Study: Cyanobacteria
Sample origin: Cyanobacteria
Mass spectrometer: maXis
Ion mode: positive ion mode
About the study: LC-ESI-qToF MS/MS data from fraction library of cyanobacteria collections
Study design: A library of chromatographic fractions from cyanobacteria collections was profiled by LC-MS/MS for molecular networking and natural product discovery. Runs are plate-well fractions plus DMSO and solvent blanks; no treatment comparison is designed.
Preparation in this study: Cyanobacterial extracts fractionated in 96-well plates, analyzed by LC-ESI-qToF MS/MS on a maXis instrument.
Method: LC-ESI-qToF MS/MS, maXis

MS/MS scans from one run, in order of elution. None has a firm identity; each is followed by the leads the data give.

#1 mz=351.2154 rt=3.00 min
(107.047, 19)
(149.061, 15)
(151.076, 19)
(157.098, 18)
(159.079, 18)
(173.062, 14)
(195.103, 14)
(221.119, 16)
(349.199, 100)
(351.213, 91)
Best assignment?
Tentative composition C18H32NaO5+. Another ion of the same compound would help confirm this.

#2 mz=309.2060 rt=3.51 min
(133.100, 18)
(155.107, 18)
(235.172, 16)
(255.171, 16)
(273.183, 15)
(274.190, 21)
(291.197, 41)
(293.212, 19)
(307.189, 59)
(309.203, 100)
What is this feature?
Tentative composition C18H29O4+.

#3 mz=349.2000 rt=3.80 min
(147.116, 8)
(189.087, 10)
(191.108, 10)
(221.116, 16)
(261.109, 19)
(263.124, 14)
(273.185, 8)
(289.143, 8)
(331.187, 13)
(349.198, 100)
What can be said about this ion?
Tentative composition C18H30NaO5+. Another ion of the same compound would help confirm this. Estimated probability 0.55.
Assigned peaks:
349.198 C18H30NaO5+ precursor
331.187 C18H28NaO4+ (loss of H2O)
289.143 C15H22NaO4+ (loss of C3H8O)
263.124 C13H20NaO4+ (loss of C5H10O)
261.109 C13H18NaO4+ (loss of C5H12O)
191.108 C12H15O2+
189.087 C10H14NaO2+

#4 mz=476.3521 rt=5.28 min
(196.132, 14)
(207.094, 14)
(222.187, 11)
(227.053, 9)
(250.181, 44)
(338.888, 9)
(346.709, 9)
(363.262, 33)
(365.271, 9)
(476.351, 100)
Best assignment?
Tentative composition C27H46N3O4+. This scan alone may not settle the call.

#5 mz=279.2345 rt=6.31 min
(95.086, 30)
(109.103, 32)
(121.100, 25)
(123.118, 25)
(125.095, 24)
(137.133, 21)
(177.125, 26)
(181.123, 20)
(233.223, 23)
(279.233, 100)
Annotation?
Tentative composition C18H31O2+.

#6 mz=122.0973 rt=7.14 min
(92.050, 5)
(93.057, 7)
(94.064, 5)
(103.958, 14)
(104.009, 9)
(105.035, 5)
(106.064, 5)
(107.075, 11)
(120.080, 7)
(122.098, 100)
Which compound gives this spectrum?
C8H12N+; most likely C8H11N as [M+H]+. No structure assigned.
